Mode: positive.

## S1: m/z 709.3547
87.0442 [15] [C4H7O2+]
89.0598 [64] [C4H9O2+]
126.0220 [49] [C2H8NO3S+]
133.0860 [33] [C6H13O3+]
208.0642 [12] [C7H14NO4S+]
209.1326 [16]
213.1637 [10] [C16H21+]
227.1440 [14] [C16H19O+]
319.2415 [20]
337.2525 [43]
462.2674 [100] [C22H40NO9+]
463.2704 [26]
480.2775 [33]
498.2881 [15]
Annotation: Tentative composition C32H57N2O13S+. Observed at 2.6 min.

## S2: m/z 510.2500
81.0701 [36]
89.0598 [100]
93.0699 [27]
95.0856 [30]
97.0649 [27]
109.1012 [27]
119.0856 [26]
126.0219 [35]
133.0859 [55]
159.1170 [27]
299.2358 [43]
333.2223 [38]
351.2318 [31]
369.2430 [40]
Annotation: Ranked ion formulas (unconfirmed): C29H36NO7+ (score 0.43, explains 95%). Small ions: 159.1170 C12H15+, 119.0856 C9H11+, 109.1012 C8H13+, 95.0856 C7H11+, 93.0699 C7H9+, 89.0598 C4H9O2+, 81.0701 C6H9+. Often a marker: 89.0598 (polyethylene glycol unit); isomers are possible. Observed at 2.6 min.

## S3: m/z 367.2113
59.0497 [100] [C3H7O+]
71.0495 [19] [C4H7O+]
93.0699 [17] [C7H9+]
95.0856 [12] [C7H11+]
99.0441 [72] [C5H7O2+]
109.0649 [26] [C7H9O+]
117.0910 [26] [C6H13O2+]
123.0805 [16] [C8H11O+]
125.0598 [12] [C7H9O2+]
137.0962 [13] [C9H13O+]
149.0599 [13] [C9H9O2+]
165.0911 [23] [C10H13O2+]
183.1019 [12] [C10H15O3+]
367.2104 [15] [C20H31O6+ (precursor)]
Annotation: C20H31O6+; most likely C20H30O6 as [M+H]+. No structure assigned. This scan alone may not settle the call. Observed at 2.7 min.

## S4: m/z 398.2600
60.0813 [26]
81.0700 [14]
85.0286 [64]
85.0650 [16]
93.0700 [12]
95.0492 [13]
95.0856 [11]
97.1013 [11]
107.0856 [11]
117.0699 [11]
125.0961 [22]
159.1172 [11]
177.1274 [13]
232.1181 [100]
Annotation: Small ions: 159.1172 C12H15+, 117.0699 C9H9+, 107.0856 C8H11+, 97.1013 C7H13+, 95.0856 C7H11+, 93.0700 C7H9+, 85.0286 C4H5O2+, 81.0700 C6H9+, 60.0813 C3H10N+. Often a marker: 85.0286 (the acylcarnitine marker); isomers are possible. Observed at 2.7 min.

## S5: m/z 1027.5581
93.0699 [13] [C7H9+]
119.0857 [15] [C9H11+]
126.0220 [100] [C2H8NO3S+]
209.1325 [39]
315.2101 [19]
333.2210 [65]
334.2238 [15]
337.2522 [11]
351.2315 [19]
355.2633 [15] [C24H35O2+]
462.2674 [16]
476.2464 [36]
480.2775 [39]
494.2554 [11]
Annotation: Tentative composition C52H87N2O14S2+. Observed at 2.7 min.

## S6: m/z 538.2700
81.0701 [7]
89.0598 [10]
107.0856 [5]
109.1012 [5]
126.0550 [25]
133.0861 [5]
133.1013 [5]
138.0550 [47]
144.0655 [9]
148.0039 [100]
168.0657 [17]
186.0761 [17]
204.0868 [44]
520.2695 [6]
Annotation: Small ions: 144.0655 C6H10NO3+, 109.1012 C8H13+, 89.0598 C4H9O2+, 81.0701 C6H9+. Observed at 2.7 min.

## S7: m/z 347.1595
59.0496 [9] [C3H7O+]
123.0805 [10] [C8H11O+]
125.0598 [16] [C7H9O2+]
125.0961 [11] [C8H13O+]
143.0704 [36] [C7H11O3+]
241.0972 [33] [C14H13N2O2+]
255.1127 [100] [C15H15N2O2+]
256.1161 [18]
283.1073 [49] [C16H15N2O3+]
284.1107 [9]
301.1177 [56] [C16H17N2O4+]
302.1209 [11]
311.2215 [10]
313.1642 [10]
Annotation: Tentative composition C18H23N2O5+. This scan alone may not settle the call. Observed at 2.7 min.

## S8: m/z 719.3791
84.0445 [19] [C4H6NO+]
89.0598 [1]
126.0231 [1]
126.0550 [80] [C6H8NO2+]
127.0584 [4]
138.0550 [16] [C7H8NO2+]
144.0655 [3]
168.0656 [7] [C8H10NO3+]
181.0495 [4]
186.0761 [6] [C8H12NO4+]
204.0868 [100] [C8H14NO5+]
205.0902 [7]
Annotation: Tentative composition C34H59N2O12S+. Observed at 2.7 min.

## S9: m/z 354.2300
60.0812 [20] [C3H10N+]
81.0701 [30] [C6H9+]
85.0286 [30] [C4H5O2+]
93.0699 [20] [C7H9+]
95.0856 [31] [C7H11+]
99.0441 [19] [C5H7O2+]
105.0699 [28] [C8H9+]
107.0856 [59] [C8H11+]
109.1011 [16] [C8H13+]
133.1012 [78] [C10H13+]
147.1168 [18] [C11H15+]
151.1118 [18] [C10H15O+]
153.0911 [29] [C9H13O2+]
354.2278 [100] [C19H32NO5+ (precursor)]
Annotation: C19H32NO5+; most likely C19H31NO5 as [M+H]+. No structure assigned. Class: Fatty Acyls. Observed at 2.7 min.
Chance of each structure for C19H31NO5 [M+H]+: CCC=CCC1C(=O)CCC1CC(=O)OC(CC(=O)[O-])C[N+](C)(C)C (in silico) (0.18); other (0.82)

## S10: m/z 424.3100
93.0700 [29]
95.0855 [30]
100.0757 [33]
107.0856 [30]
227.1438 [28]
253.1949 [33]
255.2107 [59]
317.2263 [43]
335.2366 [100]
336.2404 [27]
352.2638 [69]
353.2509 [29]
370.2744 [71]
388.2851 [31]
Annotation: Small ions: 107.0856 C8H11+, 95.0855 C7H11+, 93.0700 C7H9+. Observed at 2.7 min.

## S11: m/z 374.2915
95.0856 [21] [C7H11+]
107.0855 [24] [C8H11+]
121.0648 [23] [C8H9O+]
135.0804 [29] [C9H11O+]
173.1326 [33] [C13H17+]
191.1431 [24] [C13H19O+]
201.1274 [33] [C14H17O+]
209.1536 [35]
211.1692 [28] [C13H23O2+]
219.1381 [50]
237.1485 [51]
255.1589 [100]
293.2105 [23] [C18H29O3+]
311.2210 [30] [C18H31O4+]
Annotation: Tentative composition C20H40NO5+. Observed at 2.7 min.

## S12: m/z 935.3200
79.0544 [17] [C6H7+]
81.0337 [27] [C5H5O+]
81.0701 [10] [C6H9+]
83.0494 [12] [C5H7O+]
93.0699 [11] [C7H9+]
95.0493 [12] [C6H7O+]
105.0699 [10] [C8H9+]
107.0854 [9] [C8H11+]
119.0855 [9] [C9H11+]
297.1229 [100] [C17H17N2O3+]
298.1266 [16]
299.1388 [16] [C17H19N2O3+]
583.2565 [28]
584.2582 [10]
Annotation: C45H51N4O18+; most likely C45H50N4O18 as [M+H]+. No structure assigned. Class: Tetrapyrroles and derivatives. This scan alone may not settle the call. Observed at 2.7 min.

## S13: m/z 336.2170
60.0812 [10] [C3H10N+]
81.0701 [4]
85.0286 [100] [C4H5O2+]
86.0319 [4]
91.0543 [6] [C7H7+]
105.0699 [7] [C8H9+]
107.0855 [4] [C8H11+]
119.0856 [5] [C9H11+]
133.1012 [14] [C10H13+]
147.1168 [22] [C11H15+]
157.0497 [4] [C7H9O4+]
175.1118 [8] [C12H15O+]
277.1431 [11] [C16H21O4+]
336.2170 [56] [C19H30NO4+ (precursor)]
Annotation: Tentatively the lipid CAR 12:4 (C19H29NO4, [M+H]+). Observed at 2.7 min.

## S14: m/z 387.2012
83.0857 [37] [C6H11+]
85.0286 [38] [C4H5O2+]
89.0598 [79] [C4H9O2+]
99.0441 [54] [C5H7O2+]
121.1012 [33] [C9H13+]
123.0804 [31] [C8H11O+]
125.0961 [41] [C8H13O+]
133.0859 [49] [C6H13O3+]
137.0596 [35] [C8H9O2+]
171.1168 [53] [C13H15+]
189.1275 [36] [C13H17O+]
217.1226 [100]
235.1328 [53] [C14H19O3+]
253.1428 [42] [C14H21O4+]
Annotation: Tentative composition C19H31O8+. Observed at 2.8 min.

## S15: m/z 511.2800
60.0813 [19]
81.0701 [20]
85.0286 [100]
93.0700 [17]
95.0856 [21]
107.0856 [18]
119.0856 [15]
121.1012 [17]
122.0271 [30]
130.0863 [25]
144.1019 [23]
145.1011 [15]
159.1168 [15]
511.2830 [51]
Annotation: Ranked ion formulas (unconfirmed): C29H39N2O6+ (score 0.18, explains 94%). Small ions: 159.1168 C12H15+, 145.1011 C11H13+, 121.1012 C9H13+, 119.0856 C9H11+, 107.0856 C8H11+, 95.0856 C7H11+, 93.0700 C7H9+, 85.0286 C4H5O2+, 81.0701 C6H9+, 60.0813 C3H10N+. Often a marker: 85.0286 (the acylcarnitine marker); isomers are possible. Observed at 2.8 min.

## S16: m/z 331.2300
69.0338 [100] [C4H5O+]
85.0649 [54] [C5H9O+]
149.0598 [51] [C9H9O2+]
171.1168 [33] [C13H15+]
185.1325 [45] [C14H17+]
209.1170 [75] [C12H17O3+]
211.1483 [37] [C16H19+]
229.1587 [50] [C16H21O+]
255.1742 [30] [C18H23O+]
269.1897 [30] [C19H25O+]
271.2052 [33] [C19H27O+]
295.2028 [54]
313.2155 [68] [C21H29O2+]
331.2265 [52] [C21H31O3+ (precursor)]
Annotation: Tentative composition C21H31O3+. Observed at 2.8 min.

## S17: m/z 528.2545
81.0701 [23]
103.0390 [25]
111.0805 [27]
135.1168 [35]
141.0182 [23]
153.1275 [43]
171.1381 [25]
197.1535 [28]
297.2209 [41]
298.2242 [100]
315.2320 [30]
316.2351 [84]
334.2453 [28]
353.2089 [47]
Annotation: Small ions: 135.1168 C10H15+, 103.0390 C4H7O3+, 81.0701 C6H9+. Observed at 2.8 min.

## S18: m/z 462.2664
81.0700 [18] [C6H9+]
95.0856 [24] [C7H11+]
107.0855 [26] [C8H11+]
126.0220 [100] [C2H8NO3S+]
145.1011 [17] [C11H13+]
159.1168 [22] [C12H15+]
199.1481 [20] [C15H19+]
208.0639 [24] [C7H14NO4S+]
209.1329 [29] [C16H17+]
213.1638 [21] [C16H21+]
227.1445 [22] [C16H19O+]
319.2419 [33] [C24H31+]
337.2522 [62] [C24H33O+]
462.2674 [58] [C26H40NO4S+ (precursor)]
Annotation: Tentative composition C26H40NO4S+. Observed at 2.8 min.

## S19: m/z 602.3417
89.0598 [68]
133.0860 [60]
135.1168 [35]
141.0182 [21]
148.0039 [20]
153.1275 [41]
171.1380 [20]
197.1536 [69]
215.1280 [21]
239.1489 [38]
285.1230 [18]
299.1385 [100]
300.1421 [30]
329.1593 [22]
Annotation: Small ions: 135.1168 C10H15+, 89.0598 C4H9O2+. Often a marker: 89.0598 (polyethylene glycol unit); isomers are possible. Observed at 2.8 min.

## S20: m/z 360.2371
81.0701 [38] [C6H9+]
85.0285 [100] [C4H5O2+]
93.0699 [34] [C7H9+]
95.0855 [41] [C7H11+]
99.0441 [55] [C5H7O2+]
107.0856 [35] [C8H11+]
109.1011 [29] [C8H13+]
123.0805 [31] [C8H11O+]
125.0961 [38] [C8H13O+]
155.1067 [34] [C9H15O2+]
163.0753 [41] [C10H11O2+]
289.1797 [39] [C18H25O3+]
307.1900 [47] [C18H27O4+]
325.2014 [35] [C18H29O5+]
Annotation: C18H34NO6+; most likely C18H30O6 as [M+NH4]+. No structure assigned. Observed at 2.8 min.

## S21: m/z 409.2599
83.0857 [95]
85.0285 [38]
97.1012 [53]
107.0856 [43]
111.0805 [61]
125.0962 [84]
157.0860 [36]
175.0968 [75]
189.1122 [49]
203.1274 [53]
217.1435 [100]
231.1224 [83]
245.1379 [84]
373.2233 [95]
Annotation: Small ions: 107.0856 C8H11+, 97.1012 C7H13+, 85.0285 C4H5O2+, 83.0857 C6H11+. Observed at 2.8 min.

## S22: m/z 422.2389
83.0857 [26] [C6H11+]
97.1012 [23] [C7H13+]
125.0961 [40] [C8H13O+]
143.0703 [44] [C7H11O3+]
175.0966 [20] [C8H15O4+]
189.1121 [34] [C9H17O4+]
199.0964 [33] [C10H15O4+]
213.1121 [47] [C11H17O4+]
217.1072 [38] [C10H17O5+]
227.1279 [100] [C12H19O4+]
231.1225 [20] [C11H19O5+]
245.1382 [44] [C12H21O5+]
269.1744 [29] [C15H25O4+]
387.2014 [73] [C19H31O8+]
Annotation: Tentative composition C19H36NO9+. Observed at 2.8 min.

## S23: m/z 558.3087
69.0703 [17] [C5H9+]
89.0598 [87] [C4H9O2+]
97.0648 [14] [C6H9O+]
107.0856 [14] [C8H11+]
133.0859 [37] [C6H13O3+]
135.1168 [60] [C10H15+]
141.0182 [23] [C6H5O4+]
153.1275 [80] [C10H17O+]
171.1380 [44] [C10H19O2+]
177.1123 [31] [C8H17O4+]
195.1227 [58] [C8H19O5+]
197.1536 [100] [C12H21O2+]
311.1482 [21]
329.1592 [31]
Annotation: Tentative composition C24H48NO13+. Observed at 2.8 min.

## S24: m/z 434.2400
81.0701 [36] [C6H9+]
83.0857 [27] [C6H11+]
93.0699 [21] [C7H9+]
95.0855 [47] [C7H11+]
107.0855 [24] [C8H11+]
109.1012 [26] [C8H13+]
123.0804 [46] [C8H11O+]
125.0960 [32] [C8H13O+]
141.0910 [26] [C8H13O2+]
213.1121 [100] [C11H17O4+]
227.1278 [57] [C12H19O4+]
231.1222 [22] [C11H19O5+]
245.1378 [23] [C12H21O5+]
399.2008 [62] [C20H31O8+]
Annotation: Tentative composition C20H36NO9+. Observed at 2.8 min.

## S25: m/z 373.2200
55.0547 [39] [C4H7+]
69.0702 [20] [C5H9+]
81.0700 [19] [C6H9+]
83.0857 [100] [C6H11+]
93.0699 [19] [C7H9+]
97.1012 [51] [C7H13+]
107.0855 [27] [C8H11+]
111.0804 [45] [C7H11O+]
125.0961 [63] [C8H13O+]
157.0859 [17] [C8H13O3+]
175.0967 [38] [C8H15O4+]
189.1122 [22] [C9H17O4+]
355.2628 [51]
373.2223 [29] [C19H33O7+ (precursor)]
Annotation: Tentative composition C19H33O7+. Observed at 2.8 min.

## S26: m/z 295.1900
69.0338 [7] [C4H5O+]
71.0494 [9] [C4H7O+]
95.0855 [13] [C7H11+]
121.1011 [12] [C9H13+]
125.0596 [26] [C7H9O2+]
127.1117 [20] [C8H15O+]
155.1067 [9] [C9H15O2+]
163.1118 [15] [C11H15O+]
181.1223 [13] [C11H17O2+]
191.1065 [14] [C12H15O2+]
209.1172 [100] [C12H17O3+]
210.1206 [14]
277.1792 [8] [C17H25O3+]
295.1891 [8] [C17H27O4+ (precursor)]
Annotation: C17H27O4+; most likely C17H26O4 as [M+H]+. No structure assigned. Observed at 2.8 min.

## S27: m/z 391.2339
55.0547 [33] [C4H7+]
83.0857 [100] [C6H11+]
97.1012 [55] [C7H13+]
111.0804 [54] [C7H11O+]
125.0961 [70] [C8H13O+]
129.0910 [27] [C7H13O2+]
149.0234 [47] [C8H5O3+]
175.0966 [54] [C8H15O4+]
189.1121 [42] [C9H17O4+]
217.1435 [27] [C11H21O4+]
227.1279 [29] [C12H19O4+]
231.1226 [30] [C11H19O5+]
245.1382 [55] [C12H21O5+]
373.2223 [72] [C19H33O7+]
Annotation: Tentative composition C19H35O8+. Observed at 2.8 min.

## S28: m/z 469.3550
55.0548 [17] [C4H7+]
69.0702 [22] [C5H9+]
77.0236 [12] [C2H5O3+]
81.0701 [15] [C6H9+]
85.0285 [11] [C4H5O2+]
107.0855 [11] [C8H11+]
109.1012 [11] [C8H13+]
115.0754 [27] [C6H11O2+]
131.0703 [100] [C6H11O3+]
253.1951 [17] [C19H25+]
255.2108 [21] [C19H27+]
271.2055 [15]
299.1382 [15]
379.2997 [14] [C27H39O+]
Annotation: C27H49O6+; most likely C27H48O6 as [M+H]+. No structure assigned. This scan alone may not settle the call. Observed at 2.8 min.

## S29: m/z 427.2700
59.0496 [9] [C3H7O+]
81.0701 [10] [C6H9+]
85.0285 [14] [C4H5O2+]
93.0699 [10] [C7H9+]
95.0856 [10] [C7H11+]
99.0441 [13] [C5H7O2+]
107.0856 [11] [C8H11+]
109.0649 [9] [C7H9O+]
109.1012 [8] [C8H13+]
119.0856 [9] [C9H11+]
123.0805 [9] [C8H11O+]
125.0961 [10] [C8H13O+]
127.0753 [13] [C7H11O2+]
427.2665 [100] [C21H40NaO7+ (precursor)]
Annotation: Tentative composition C21H40NaO7+. This ion alone may not settle the call. Observed at 2.8 min.

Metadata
Organism: Homo sapiens
Instrument: Q Exactive
Method: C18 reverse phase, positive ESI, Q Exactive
Material: feces
Time: day 3
Extract: ethanol-water (9:1)
